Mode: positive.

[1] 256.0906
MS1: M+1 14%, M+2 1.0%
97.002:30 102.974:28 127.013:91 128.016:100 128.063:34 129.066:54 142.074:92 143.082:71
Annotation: Tentative composition C13H17ClNO2+. The selected precursor is its M+2 isotope peak. Retention time: 364 s. Collision energy 53.

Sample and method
Organism or sample type: Rattus norvegicus
Instrument: Thermo Q Exactive Orbitrap
Preparation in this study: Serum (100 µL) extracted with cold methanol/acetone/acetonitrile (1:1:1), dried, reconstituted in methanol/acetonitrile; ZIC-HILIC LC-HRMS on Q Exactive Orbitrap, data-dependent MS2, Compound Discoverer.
Time: 3 weeks treatment
Health: control (group housed)
Material: serum
Treatment: vehicle (saline)
This injection: group: Control
Title: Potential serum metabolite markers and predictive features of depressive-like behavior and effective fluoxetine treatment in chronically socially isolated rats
